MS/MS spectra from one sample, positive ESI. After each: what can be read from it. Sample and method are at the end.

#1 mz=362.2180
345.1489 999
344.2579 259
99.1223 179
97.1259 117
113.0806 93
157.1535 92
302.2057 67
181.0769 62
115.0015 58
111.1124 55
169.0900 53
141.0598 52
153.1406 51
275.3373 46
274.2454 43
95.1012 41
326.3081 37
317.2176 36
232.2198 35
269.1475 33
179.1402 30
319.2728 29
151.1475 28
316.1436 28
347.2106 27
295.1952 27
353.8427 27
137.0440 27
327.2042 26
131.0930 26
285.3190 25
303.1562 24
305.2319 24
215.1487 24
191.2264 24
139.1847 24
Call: Tentative composition C17H32NO7+. A better scan would help confirm this. Much of the strong signal is not assigned to this ion. RT 222 s.

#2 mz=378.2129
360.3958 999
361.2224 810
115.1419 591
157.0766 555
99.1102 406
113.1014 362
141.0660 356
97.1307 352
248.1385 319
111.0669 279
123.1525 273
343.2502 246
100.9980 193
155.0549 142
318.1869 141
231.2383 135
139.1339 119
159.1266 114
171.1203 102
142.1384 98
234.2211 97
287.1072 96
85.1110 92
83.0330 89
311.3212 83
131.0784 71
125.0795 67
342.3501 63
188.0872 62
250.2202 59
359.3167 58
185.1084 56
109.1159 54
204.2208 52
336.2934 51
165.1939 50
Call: Low-mass fragments fit 157.0766 C10H9N2+, 141.0660 C6H9N2O2+. No formula scored well. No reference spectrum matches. RT 221 s.

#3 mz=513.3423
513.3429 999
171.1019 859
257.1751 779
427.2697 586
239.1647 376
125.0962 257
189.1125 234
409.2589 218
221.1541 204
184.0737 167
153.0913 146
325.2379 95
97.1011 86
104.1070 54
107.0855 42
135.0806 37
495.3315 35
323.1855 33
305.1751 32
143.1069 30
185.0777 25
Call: Tentative composition C28H49O8+. Estimated probability 0.90. RT 217 s.
Peak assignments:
- 97.1011 = C7H13+
- 107.0855 = C8H11+
- 125.0962 = C8H13O+
- 135.0806 = C9H11O+
- 153.0913 = C9H13O2+
- 171.1019 = C9H15O3+
- 184.0737 = C9H12O4+•
- 189.1125 = C9H17O4+
- 221.1541 = C14H21O2+
- 239.1647 = C14H23O3+
- 257.1751 = C14H25O4+
- 325.2379 = C19H33O4+
- 409.2589 = C23H37O6+
- 427.2697 = C23H39O7+
- 495.3315 = C28H47O7+
- 513.3429 = C28H49O8+ precursor

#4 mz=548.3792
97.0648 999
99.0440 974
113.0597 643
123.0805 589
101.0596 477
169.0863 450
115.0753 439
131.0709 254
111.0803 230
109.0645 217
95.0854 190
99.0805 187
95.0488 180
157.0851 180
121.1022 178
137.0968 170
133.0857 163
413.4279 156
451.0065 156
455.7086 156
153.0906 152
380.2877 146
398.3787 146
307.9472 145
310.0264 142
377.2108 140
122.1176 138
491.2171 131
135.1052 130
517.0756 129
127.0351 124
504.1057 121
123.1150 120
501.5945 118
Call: Tentative composition C28H54NO9+. Estimated probability 0.56. RT 219 s.
Peak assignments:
- 95.0488 = C6H7O+
- 95.0854 = C7H11+
- 97.0648 = C6H9O+
- 99.0440 = C5H7O2+
- 99.0805 = C6H11O+
- 101.0596 = C5H9O2+
- 109.0645 = C7H9O+
- 111.0803 = C7H11O+
- 113.0597 = C6H9O2+
- 115.0753 = C6H11O2+
- 121.1022 = C9H13+
- 123.0805 = C8H11O+
- 131.0709 = C6H11O3+
- 133.0857 = C6H13O3+
- 135.1052 = C9H13N+•
- 137.0968 = C9H13O+
- 153.0906 = C9H13O2+
- 157.0851 = C8H13O3+
- 169.0863 = C9H13O3+

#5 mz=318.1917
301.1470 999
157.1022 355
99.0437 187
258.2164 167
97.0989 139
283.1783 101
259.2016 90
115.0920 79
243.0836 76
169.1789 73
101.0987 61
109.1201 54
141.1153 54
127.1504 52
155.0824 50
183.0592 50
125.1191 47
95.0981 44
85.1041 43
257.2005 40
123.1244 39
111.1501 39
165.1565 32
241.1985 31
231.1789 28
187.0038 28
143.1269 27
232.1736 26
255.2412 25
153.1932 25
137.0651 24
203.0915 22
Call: The ion is C15H28NO6+. A better scan would help confirm this. RT 205 s.

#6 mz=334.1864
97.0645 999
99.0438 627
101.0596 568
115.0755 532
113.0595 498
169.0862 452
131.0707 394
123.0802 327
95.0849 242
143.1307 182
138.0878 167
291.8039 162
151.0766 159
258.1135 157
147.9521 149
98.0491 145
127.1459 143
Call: Ion C15H28NO7+, likely [M+NH4]+ of C15H24O7; structure open. A better scan would help confirm this. Estimated probability 0.75. RT 214 s.
Peak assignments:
- 95.0849 = C7H11+
- 97.0645 = C6H9O+
- 99.0438 = C5H7O2+
- 101.0596 = C5H9O2+
- 113.0595 = C6H9O2+
- 115.0755 = C6H11O2+
- 123.0802 = C8H11O+
- 131.0707 = C6H11O3+
- 169.0862 = C9H13O3+

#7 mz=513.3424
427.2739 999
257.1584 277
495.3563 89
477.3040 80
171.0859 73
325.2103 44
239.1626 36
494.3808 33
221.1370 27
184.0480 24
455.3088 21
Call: Tentative composition C28H49O8+. A better scan would help confirm this. Much of the strong signal is not assigned to this ion. RT 209 s.

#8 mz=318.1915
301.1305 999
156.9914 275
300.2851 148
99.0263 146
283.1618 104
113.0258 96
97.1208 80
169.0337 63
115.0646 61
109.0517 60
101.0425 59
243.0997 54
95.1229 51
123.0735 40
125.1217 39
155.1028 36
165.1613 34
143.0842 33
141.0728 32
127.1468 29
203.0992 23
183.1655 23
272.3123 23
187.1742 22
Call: The ion is C15H28NO6+. A better scan would help confirm this. Much of the strong signal is not assigned to this ion. RT 216 s.

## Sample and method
Organism: Homo sapiens
Acquired on: LTQ Velos ETD
Sample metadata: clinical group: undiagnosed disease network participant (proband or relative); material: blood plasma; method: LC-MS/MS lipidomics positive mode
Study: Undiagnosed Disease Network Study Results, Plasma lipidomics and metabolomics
